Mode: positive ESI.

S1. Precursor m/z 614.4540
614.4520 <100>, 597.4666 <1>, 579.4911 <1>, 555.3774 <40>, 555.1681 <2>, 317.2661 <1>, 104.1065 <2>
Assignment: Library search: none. Formula candidates: C34H65NO6P+ (69% of fragment height). tR 302 s.

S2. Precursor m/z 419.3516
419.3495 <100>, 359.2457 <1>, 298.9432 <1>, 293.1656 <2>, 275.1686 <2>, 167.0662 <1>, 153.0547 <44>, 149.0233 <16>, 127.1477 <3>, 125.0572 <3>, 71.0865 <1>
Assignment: Peaks explained: 153.0547 C8H9O3+, 127.1477 C9H19+. C27H47O3+; most likely C27H46O3 as [M+H]+. No structure assigned. tR 312 s.
Chance of each structure for C27H46O3 [M+H]+: CCCCCCCCCCCCCCCCCCCCC1=CC(=O)C=C(OC)C1=O (in silico), p=0.08; COc1c(O)cc(O)cc1CCC(C)CCCC(C)CCCC(C)CCC=C(C)C, p=0.04; none of these, p=0.88

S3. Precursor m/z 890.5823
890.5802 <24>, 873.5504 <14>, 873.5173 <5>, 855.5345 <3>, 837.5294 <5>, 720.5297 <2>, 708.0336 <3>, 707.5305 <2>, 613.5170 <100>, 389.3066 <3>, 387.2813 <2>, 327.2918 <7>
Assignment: Ion formula probably C50H83NO10P+. What was isolated is the M+2 isotope of that ion. tR 326 s.

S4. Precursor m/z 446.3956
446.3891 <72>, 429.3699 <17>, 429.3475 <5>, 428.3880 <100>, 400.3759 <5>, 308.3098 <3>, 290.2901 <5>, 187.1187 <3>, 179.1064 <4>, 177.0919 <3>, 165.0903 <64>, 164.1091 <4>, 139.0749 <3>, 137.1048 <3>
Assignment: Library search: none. Formula candidates: C29H52NO2+ (57% of fragment height). Top candidate: [M+H]+ of C29H51NO2. Assuming C29H52NO2+: peaks explained: 428.3880 C29H50NO+, 165.0903 C10H13O2+. Losses from the precursor: NH3 to 429.3699. tR 334 s.

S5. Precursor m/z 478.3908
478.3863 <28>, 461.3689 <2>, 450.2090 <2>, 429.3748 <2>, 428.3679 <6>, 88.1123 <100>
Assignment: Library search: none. Formula candidates: C26H56NO4S+ (61% of fragment height). Low-mass fragments fit 88.1123 C5H14N+. tR 335 s.

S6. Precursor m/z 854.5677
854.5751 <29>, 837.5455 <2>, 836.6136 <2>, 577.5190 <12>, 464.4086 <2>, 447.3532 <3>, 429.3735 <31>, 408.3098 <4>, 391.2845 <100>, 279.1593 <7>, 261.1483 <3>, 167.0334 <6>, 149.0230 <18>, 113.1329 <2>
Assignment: Assigned ions: 577.5190 C37H69O4+, 429.3735 C29H49O2+, 391.2845 C24H39O4+, 149.0230 C8H5O3+. Ion formula probably C50H81NO8P+. tR 341 s.

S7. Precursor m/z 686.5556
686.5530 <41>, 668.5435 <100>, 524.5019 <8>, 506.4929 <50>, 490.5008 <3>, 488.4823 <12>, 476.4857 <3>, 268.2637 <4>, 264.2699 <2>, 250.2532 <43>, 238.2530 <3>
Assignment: Peaks explained: 668.5435 C39H74NO7+, 524.5019 C33H66NO3+, 506.4929 C33H64NO2+, 488.4823 C33H62NO+, 268.2637 C17H34NO+, 250.2532 C17H32N+. Tentatively the lipid HexCer 33:1;O2 (C39H75NO8, [M+H]+). tR 348 s.

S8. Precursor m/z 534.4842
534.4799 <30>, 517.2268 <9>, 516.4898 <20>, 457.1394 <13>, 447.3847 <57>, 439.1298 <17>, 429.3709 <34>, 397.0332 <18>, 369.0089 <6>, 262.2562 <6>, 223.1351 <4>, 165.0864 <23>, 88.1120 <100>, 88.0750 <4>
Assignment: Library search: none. Formula candidates: C34H64NO3+ (35% of fragment height). Low-mass fragments fit 88.1120 C5H14N+. tR 350 s.

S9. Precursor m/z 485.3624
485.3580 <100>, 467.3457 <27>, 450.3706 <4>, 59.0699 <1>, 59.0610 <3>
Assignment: Ion formula probably C29H50NaO4+. A better scan would help confirm this. tR 354 s.

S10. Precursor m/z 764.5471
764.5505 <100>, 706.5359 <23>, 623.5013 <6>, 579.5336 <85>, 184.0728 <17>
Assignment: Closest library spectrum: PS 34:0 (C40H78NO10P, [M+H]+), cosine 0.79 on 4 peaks; too weak to name it. No formula scored well. tR 371 s.

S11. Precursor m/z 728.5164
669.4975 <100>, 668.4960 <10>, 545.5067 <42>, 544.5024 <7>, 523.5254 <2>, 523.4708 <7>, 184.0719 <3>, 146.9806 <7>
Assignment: The ion is C38H76NNaO8P+. This ion alone may not settle the call. tR 376 s.

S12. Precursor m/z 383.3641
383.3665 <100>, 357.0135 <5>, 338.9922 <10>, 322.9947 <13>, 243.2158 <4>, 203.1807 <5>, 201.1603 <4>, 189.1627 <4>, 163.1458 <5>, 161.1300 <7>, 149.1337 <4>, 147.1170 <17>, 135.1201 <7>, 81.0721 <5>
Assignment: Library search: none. No formula scored well. Low-mass fragments fit 147.1170 C11H15+. tR 392 s.

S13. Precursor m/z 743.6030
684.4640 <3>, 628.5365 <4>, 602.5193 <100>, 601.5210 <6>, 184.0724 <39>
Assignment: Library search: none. Formula candidates: C42H84N2O6P+ (89% of fragment height). tR 393 s.

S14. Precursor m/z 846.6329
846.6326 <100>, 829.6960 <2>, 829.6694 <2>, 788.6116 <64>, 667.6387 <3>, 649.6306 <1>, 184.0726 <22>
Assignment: Assigned ions: 667.6387 C46H83O2+, 184.0726 C5H15NO4P+. C50H89NO7P+; most likely C50H88NO7P as [M+H]+. No structure assigned. tR 455 s.

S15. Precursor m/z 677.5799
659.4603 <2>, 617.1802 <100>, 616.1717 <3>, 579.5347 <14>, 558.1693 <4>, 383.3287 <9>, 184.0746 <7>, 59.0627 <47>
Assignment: Ion formula probably C41H77N2O5+. This ion alone may not settle the call. tR 467 s.

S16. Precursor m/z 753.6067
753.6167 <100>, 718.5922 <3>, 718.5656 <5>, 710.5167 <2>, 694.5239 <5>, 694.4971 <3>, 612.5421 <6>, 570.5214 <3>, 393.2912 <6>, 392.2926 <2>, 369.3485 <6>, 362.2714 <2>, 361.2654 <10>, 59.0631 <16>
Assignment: Ion formula probably C47H81N2O5+. This ion alone may not settle the call. tR 470 s.

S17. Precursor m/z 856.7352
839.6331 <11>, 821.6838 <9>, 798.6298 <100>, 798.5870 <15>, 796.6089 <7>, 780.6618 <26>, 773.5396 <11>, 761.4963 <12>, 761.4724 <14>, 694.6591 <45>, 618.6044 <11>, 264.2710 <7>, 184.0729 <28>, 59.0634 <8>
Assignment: Ion formula probably C54H98NO6+. tR 488 s.

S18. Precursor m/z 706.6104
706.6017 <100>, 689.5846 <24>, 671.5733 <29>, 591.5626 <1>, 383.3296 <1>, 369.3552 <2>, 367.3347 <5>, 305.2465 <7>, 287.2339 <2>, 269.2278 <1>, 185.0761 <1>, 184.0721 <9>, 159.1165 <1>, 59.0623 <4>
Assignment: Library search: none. No formula scored well. Losses from the precursor: NH3 to 689.5846, H2O + NH3 to 671.5733. tR 496 s.

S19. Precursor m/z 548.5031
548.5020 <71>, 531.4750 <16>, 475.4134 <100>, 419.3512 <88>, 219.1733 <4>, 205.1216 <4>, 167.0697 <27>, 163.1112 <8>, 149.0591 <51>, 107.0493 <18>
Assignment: Fragment formulas: 531.4750 C35H63O3+, 475.4134 C31H55O3+, 419.3512 C27H47O3+, 167.0697 C9H11O3+, 149.0591 C9H9O2+, 107.0493 C7H7O+. Tentatively Irganox 1076, CCCCCCCCCCCCCCCCCCOC(=O)CCc1cc(C(C)(C)C)c(O)c(C(C)(C)C)c1 or a related isomer (C35H62O3, [M+NH4]+). Class: Fatty Acyls. tR 498 s.
Chance of each structure for C35H62O3 [M+NH4]+: Irganox 1076, CCCCCCCCCCCCCCCCCCOC(=O)CCc1cc(C(C)(C)C)c(O)c(C(C)(C)C)c1, p=0.53; octadecyl 3-(2,3-ditert-butyl-4-hydroxyphenyl)propanoate, CCCCCCCCCCCCCCCCCCOC(=O)CCc1ccc(O)c(C(C)(C)C)c1C(C)(C)C, p=0.03; none of these, p=0.44

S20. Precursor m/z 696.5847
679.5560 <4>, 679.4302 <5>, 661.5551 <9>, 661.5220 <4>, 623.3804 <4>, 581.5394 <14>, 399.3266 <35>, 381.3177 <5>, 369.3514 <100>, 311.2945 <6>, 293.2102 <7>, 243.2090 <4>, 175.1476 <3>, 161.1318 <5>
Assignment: Assigned ions: 661.5551 C45H73O3+, 399.3266 C27H43O2+, 369.3514 C27H45+, 311.2945 C20H39O2+, 293.2102 C18H29O3+, 161.1318 C12H17+. Probably CE 18:3;O2, C45H74O4, as [M+NH4]+. tR 501 s.

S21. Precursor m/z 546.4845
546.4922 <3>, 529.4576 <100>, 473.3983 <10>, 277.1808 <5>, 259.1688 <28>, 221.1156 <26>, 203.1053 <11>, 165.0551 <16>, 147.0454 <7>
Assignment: Assigned ions: 529.4576 C35H61O3+, 473.3983 C31H53O3+, 259.1688 C17H23O2+, 221.1156 C13H17O3+, 203.1053 C13H15O2+, 165.0551 C9H9O3+. Tentatively CCCCCCCCCCCCCCCCCCOC(=O)C=Cc1cc(C(C)(C)C)c(O)c(C(C)(C)C)c1 or a related isomer (C35H60O3, [M+NH4]+). tR 502 s.
Chance of each structure for C35H60O3 [M+NH4]+: CCCCCCCCCCCCCCCCCCOC(=O)C=Cc1cc(C(C)(C)C)c(O)c(C(C)(C)C)c1, p=0.67; none of these, p=0.33

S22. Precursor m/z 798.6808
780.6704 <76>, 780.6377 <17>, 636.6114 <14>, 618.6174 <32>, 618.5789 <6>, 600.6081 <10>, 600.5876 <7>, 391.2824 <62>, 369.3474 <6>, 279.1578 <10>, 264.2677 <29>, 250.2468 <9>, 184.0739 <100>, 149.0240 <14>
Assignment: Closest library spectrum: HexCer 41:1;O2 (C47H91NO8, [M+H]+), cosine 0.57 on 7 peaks; too weak to name it. No formula scored well. Losses from the precursor: H2O to 780.6704, C6H12O6 to 618.6174. tR 502 s.

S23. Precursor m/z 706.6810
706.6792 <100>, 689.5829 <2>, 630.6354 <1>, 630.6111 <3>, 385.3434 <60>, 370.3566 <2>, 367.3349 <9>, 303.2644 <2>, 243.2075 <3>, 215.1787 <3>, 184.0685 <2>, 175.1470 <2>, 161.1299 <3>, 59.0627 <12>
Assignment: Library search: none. Formula candidates: C44H88N3O3+ (67% of fragment height). tR 518 s.

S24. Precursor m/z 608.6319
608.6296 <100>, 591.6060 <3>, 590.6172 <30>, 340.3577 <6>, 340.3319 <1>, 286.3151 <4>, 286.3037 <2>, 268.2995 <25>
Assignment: Fragments: 591.6060 C40H79O2+, 340.3577 C22H46NO+, 268.2995 C18H38N+. C40H82NO2+; most likely C40H81NO2 as [M+H]+. No structure assigned. Class: Fatty Acyls. tR 535 s.
Chance of each structure for C40H81NO2 [M+H]+: N-[(2S,3R)-3-hydroxyoctadecan-2-yl]docosanamide, CCCCCCCCCCCCCCCCCCCCCC(=O)NC(C)C(O)CCCCCCCCCCCCCCC, p=0.30; CCCCCCCCCCCCCCCCCCCCCC(=O)NC(CO)CCCCCCCCCCCCCCCC (in silico), p=0.05; none of these, p=0.65

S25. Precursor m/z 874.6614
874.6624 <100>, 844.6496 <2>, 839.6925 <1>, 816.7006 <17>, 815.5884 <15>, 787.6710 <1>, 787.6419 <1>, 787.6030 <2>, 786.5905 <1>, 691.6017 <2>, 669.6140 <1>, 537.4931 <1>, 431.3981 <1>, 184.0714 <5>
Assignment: Peaks explained: 815.5884 C49H84O7P+, 787.6030 C48H84O6P+, 669.6140 C45H81O3+. Ion formula probably C52H93NO7P+. tR 541 s.

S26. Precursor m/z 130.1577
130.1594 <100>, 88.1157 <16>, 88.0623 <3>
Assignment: Ion formula probably C8H20N+. A better scan would help confirm this. tR 543 s.

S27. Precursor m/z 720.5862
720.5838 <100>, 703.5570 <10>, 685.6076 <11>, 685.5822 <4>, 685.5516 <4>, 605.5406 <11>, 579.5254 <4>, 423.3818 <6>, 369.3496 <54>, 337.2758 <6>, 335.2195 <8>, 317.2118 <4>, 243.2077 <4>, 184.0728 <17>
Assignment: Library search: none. No formula scored well. Losses from the precursor: NH3 to 703.5570. tR 544 s.

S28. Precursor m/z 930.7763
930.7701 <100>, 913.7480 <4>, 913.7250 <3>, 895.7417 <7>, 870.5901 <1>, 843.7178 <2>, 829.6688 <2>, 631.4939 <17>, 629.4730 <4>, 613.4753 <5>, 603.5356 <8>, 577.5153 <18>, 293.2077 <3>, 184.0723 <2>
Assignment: Peaks explained: 631.4939 C39H67O6+, 603.5356 C39H71O4+, 577.5153 C37H69O4+. Ion formula probably C57H104NO8+. tR 549 s.

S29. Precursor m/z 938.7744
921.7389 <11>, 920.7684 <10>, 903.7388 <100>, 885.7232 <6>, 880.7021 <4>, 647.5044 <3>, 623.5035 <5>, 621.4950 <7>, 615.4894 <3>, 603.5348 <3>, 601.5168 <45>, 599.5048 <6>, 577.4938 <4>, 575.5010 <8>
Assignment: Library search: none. No formula scored well. Losses from the precursor: H2O to 920.7684, H2O + NH3 to 903.7388. tR 549 s.

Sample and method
Sample origin: Homo sapiens
This injection: clinical group: Coats disease
Project: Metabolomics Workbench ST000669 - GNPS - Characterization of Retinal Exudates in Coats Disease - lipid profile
